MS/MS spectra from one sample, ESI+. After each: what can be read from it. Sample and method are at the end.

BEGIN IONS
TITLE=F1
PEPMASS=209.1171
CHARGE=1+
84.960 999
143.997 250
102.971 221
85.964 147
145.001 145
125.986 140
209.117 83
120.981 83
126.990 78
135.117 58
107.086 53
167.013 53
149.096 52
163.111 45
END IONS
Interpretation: Composition C12H17O3+; not identified further. A better scan would help confirm this. Some main peaks are unassigned, so the spectrum may be mixed. RT = 555 s

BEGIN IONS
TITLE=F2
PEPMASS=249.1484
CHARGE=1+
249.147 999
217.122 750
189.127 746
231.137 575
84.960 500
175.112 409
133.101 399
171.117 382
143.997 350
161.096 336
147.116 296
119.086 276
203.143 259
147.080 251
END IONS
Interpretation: Precursor loses CH4O to 217.122, CH2O2 to 203.143, C2H4O2 to 189.127. Small ions: 171.117 C13H15+, 119.086 C9H11+. RT = 555 s

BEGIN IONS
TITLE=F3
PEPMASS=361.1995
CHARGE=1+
361.200 999 C21H29O5+ precursor
343.190 150 C21H27O4+
283.169 87 C19H23O2+
123.081 73 C8H11O+
159.117 71 C12H15+
95.086 68 C7H11+
329.175 66 C20H25O4+
133.102 66
311.164 64 C20H23O3+
119.086 61 C9H11+
81.070 61 C6H9+
301.181 59 C19H25O3+
107.086 58 C8H11+
213.126 56
END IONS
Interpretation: Ion formula probably C21H29O5+. RT = 544 s

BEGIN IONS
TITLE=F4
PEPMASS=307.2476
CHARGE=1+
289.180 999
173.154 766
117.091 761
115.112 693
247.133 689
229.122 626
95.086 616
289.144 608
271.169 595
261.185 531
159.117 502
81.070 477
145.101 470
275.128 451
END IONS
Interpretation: C16H35O5+; most likely C16H34O5 as [M+H]+. No structure assigned. RT = 535 s

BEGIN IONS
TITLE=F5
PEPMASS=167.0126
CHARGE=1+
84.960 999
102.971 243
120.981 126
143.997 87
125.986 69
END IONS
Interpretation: Reads as inorganic or metal-containing ion. RT = 549 s

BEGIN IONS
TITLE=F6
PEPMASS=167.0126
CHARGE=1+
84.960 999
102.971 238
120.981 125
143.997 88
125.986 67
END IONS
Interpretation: Reads as inorganic or metal-containing ion. RT = 511 s

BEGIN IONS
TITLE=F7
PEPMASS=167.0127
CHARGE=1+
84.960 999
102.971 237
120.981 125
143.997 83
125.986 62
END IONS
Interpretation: Reads as inorganic or metal-containing ion. RT = 522 s

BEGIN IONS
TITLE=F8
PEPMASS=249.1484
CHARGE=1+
249.149 999 C15H21O3+ precursor
231.174 721
189.127 566 C13H17O+
84.960 558
161.096 508 C11H13O+
207.101 494 C12H15O3+
231.138 398 C15H19O2+
151.075 350 C9H11O2+
217.122 304 C14H17O2+
189.090 293
143.997 293
119.086 280 C9H11+
133.101 243
125.986 236
END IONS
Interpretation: C15H21O3+; most likely C15H20O3 as [M+H]+. No structure assigned. RT = 539 s

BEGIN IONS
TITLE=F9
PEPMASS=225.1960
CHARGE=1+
225.196 999 C13H25N2O+ precursor
100.112 353 C6H14N+
147.117 199 C11H15+
193.122 199
165.128 144 C11H17O+
160.929 104
175.112 100
109.102 89 C8H13+
165.091 82
143.118 79 C7H15N2O+
207.138 79
121.101 69 C9H13+
119.086 67 C9H11+
83.086 63 C6H11+
END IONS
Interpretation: Tentatively Dicyclohexylurea, O=C(NC1CCCCC1)NC1CCCCC1 (C13H24N2O, [M+H]+). RT = 510 s.
Ranked candidates for C13H24N2O [M+H]+: Dicyclohexylurea, O=C(NC1CCCCC1)NC1CCCCC1, p=68%; other, p=32%

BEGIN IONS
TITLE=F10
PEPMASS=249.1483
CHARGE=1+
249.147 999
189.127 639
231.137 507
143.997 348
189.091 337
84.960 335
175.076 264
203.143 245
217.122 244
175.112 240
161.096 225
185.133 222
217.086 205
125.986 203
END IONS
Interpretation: Precursor loses CH4O to 217.122, CH2O2 to 203.143, C2H4O2 to 189.127, CH2O2 + H2O to 185.133. RT = 516 s

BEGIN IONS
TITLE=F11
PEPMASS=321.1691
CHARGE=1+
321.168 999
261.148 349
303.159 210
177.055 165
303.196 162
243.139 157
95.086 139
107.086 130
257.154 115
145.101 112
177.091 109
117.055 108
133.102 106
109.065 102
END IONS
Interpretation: Precursor loses H2O to 303.159, C2H4O2 to 261.148, CH2O2 + H2O to 257.154. Small ions: 145.101 C11H13+, 117.055 C5H9O3+, 109.065 C7H9O+, 107.086 C8H11+, 95.086 C7H11+. RT = 525 s

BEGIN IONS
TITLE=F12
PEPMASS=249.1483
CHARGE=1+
249.148 999 C15H21O3+ precursor
231.137 464
84.960 429
189.127 427 C13H17O+
143.997 272
203.143 269 C14H19O+
217.121 190
125.987 188
231.101 184
147.117 177 C11H15+
189.091 166 C12H13O2+
217.086 165
145.102 164 C11H13+
207.138 163 C13H19O2+
END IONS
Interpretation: Composition C15H21O3+; not identified further. RT = 528 s

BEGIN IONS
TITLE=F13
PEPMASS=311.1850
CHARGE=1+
209.117 999 C12H17O3+
195.138 725 C12H19O2+
237.112 679
109.102 274 C8H13+
293.175 227 C17H25O4+
255.123 178 C13H19O5+
139.075 163 C8H11O2+
265.180 150 C16H25O3+
151.148 141 C11H19+
275.164 141 C17H23O3+
95.086 131 C7H11+
149.133 123 C11H17+
153.055 115 C8H9O3+
119.086 105 C9H11+
END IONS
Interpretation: C17H27O5+; most likely C17H26O5 as [M+H]+. No structure assigned. RT = 518 s

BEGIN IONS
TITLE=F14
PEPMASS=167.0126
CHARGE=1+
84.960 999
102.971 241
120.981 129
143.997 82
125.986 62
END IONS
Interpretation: Reads as inorganic or metal-containing ion. RT = 528 s

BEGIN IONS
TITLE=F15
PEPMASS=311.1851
209.117 999 C12H17O3+
237.112 781 C13H17O4+
293.177 206 C17H25O4+
255.122 185
265.181 157 C16H25O3+
121.102 135 C9H13+
233.154 132 C15H21O2+
153.055 112 C8H9O3+
107.086 104 C8H11+
119.086 104 C9H11+
81.070 98 C6H9+
137.096 97 C9H13O+
109.102 97 C8H13+
191.107 97 C12H15O2+
END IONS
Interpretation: C17H27O5+; most likely C17H26O5 as [M+H]+. No structure assigned. A better scan would help confirm this. RT = 512 s

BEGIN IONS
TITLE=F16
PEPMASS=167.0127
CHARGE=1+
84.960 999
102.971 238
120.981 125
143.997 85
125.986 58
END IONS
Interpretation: Reads as inorganic or metal-containing ion. RT = 533 s

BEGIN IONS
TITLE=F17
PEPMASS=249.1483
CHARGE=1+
249.148 999 C15H21O3+ precursor
84.960 381
231.138 361
189.127 360 C13H17O+
143.997 250
217.086 206
189.091 202 C12H13O2+
145.101 183 C11H13+
175.076 183 C11H11O2+
203.144 182 C14H19O+
217.122 180
133.101 161
207.138 154 C13H19O2+
231.101 153
END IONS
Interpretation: Composition C15H21O3+; not identified further. RT = 522 s.
Ranked candidates for C15H20O3 [M+H]+: Terrecyclic Acid, C=C1C(=O)CC2C3CCC(C(=O)O)C12CC3(C)C, p=31%; C=C1C(=O)CC2C3CCC(C(=O)O)C12C(C)(C)C3, p=8%; parthenolide, C=C1C(=O)OC2C1CCC(C)=CCCC1(C)OC21, p=3%; other, p=58%

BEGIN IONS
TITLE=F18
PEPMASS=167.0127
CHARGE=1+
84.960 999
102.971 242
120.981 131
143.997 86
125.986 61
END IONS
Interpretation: Reads as inorganic or metal-containing ion. RT = 517 s

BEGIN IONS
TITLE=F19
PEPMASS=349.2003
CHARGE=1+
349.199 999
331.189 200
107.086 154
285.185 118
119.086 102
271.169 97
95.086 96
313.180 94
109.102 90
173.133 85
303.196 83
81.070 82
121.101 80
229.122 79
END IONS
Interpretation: Precursor loses 2 H2O to 313.180, CH2O2 to 303.196, CH2O2 + H2O to 285.185. Small ions: 173.133 C13H17+, 121.101 C9H13+, 119.086 C9H11+, 109.102 C8H13+, 107.086 C8H11+, 95.086 C7H11+, 81.070 C6H9+. RT = 527 s

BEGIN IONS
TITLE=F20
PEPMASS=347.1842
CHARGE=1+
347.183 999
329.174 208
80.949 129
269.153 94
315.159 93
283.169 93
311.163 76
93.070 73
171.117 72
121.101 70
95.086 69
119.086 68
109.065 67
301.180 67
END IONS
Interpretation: Precursor loses H2O to 329.174, CH4O to 315.159, 2 H2O to 311.163, CH2O2 + H2O to 283.169. Small ions: 171.117 C13H15+, 121.101 C9H13+, 119.086 C9H11+, 109.065 C7H9O+, 95.086 C7H11+, 93.070 C7H9+. RT = 510 s

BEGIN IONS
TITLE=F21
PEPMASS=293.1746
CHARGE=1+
275.165 999 C17H23O3+
293.176 885 C17H25O4+ precursor
233.153 382
247.169 363 C16H23O2+
237.112 261
261.149 221 C16H21O3+
215.143 198
159.117 191 C12H15+
187.112 177 C13H15O+
191.106 170
219.138 169 C14H19O2+
201.128 167 C14H17O+
275.200 162
145.101 162 C11H13+
END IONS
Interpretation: C17H25O4+; most likely C17H24O4 as [M+H]+. No structure assigned. RT = 558 s

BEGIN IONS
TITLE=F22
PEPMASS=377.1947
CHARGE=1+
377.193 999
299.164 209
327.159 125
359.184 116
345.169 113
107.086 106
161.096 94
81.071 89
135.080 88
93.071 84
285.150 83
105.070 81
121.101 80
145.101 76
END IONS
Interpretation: Precursor loses CH4O to 345.169. Small ions: 145.101 C11H13+, 121.101 C9H13+, 107.086 C8H11+, 105.070 C8H9+, 93.071 C7H9+, 81.071 C6H9+. RT = 513 s

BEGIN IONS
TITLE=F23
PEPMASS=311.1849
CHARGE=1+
209.117 999 C12H17O3+
237.112 709 C13H17O4+
255.123 130 C13H19O5+
153.055 93 C8H9O3+
293.175 69 C17H25O4+
191.107 54 C12H15O2+
111.044 47 C6H7O2+
311.189 47 C17H27O5+ precursor
181.050 46 C9H9O4+
END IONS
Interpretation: Ion formula probably C17H27O5+. RT = 545 s

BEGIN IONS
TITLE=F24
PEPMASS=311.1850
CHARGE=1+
209.117 999 C12H17O3+
237.112 781 C13H17O4+
255.123 150 C13H19O5+
153.055 80 C8H9O3+
293.175 69 C17H25O4+
311.188 52 C17H27O5+ precursor
191.107 50 C12H15O2+
111.044 43 C6H7O2+
181.049 42 C9H9O4+
END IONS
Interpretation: C17H27O5+; most likely C17H26O5 as [M+H]+. No structure assigned. RT = 556 s

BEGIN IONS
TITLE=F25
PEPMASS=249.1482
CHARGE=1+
249.148 999 C15H21O3+ precursor
84.960 729
189.128 595 C13H17O+
231.137 577
143.997 396
217.122 321 C14H17O2+
203.143 285 C14H19O+
189.091 285 C12H13O2+
133.101 278
175.112 271 C12H15O+
175.076 263 C11H11O2+
171.117 254 C13H15+
217.086 227
231.101 221
END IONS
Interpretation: Composition C15H21O3+; not identified further. RT = 533 s

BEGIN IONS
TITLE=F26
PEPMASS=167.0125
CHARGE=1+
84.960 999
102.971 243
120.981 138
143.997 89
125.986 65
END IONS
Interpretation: Probably not a sample metabolite as such: calcium adduct ion, CaC5H7N2O2+. RT = 555 s

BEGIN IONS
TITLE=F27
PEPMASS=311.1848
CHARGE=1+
209.117 999 C12H17O3+
237.112 793 C13H17O4+
255.122 142 C13H19O5+
153.055 93 C8H9O3+
293.175 67 C17H25O4+
311.186 51 C17H27O5+ precursor
191.106 50 C12H15O2+
111.044 46 C6H7O2+
181.049 44 C9H9O4+
END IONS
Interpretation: C17H27O5+; most likely C17H26O5 as [M+H]+. No structure assigned. RT = 550 s

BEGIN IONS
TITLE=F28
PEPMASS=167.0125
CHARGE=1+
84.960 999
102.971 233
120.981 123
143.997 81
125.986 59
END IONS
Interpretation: Reads as inorganic or metal-containing ion. RT = 538 s

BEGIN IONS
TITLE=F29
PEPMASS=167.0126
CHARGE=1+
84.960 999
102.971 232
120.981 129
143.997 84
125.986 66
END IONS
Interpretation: Reads as inorganic or metal-containing ion. RT = 543 s

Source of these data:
Source given for the study: environmental samples
Acquired on: Q Exactive
Preparation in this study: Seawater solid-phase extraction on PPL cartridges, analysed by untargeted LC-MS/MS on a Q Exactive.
Extract: PPL solid-phase extraction
Material: coastal sea water DOM
Dataset: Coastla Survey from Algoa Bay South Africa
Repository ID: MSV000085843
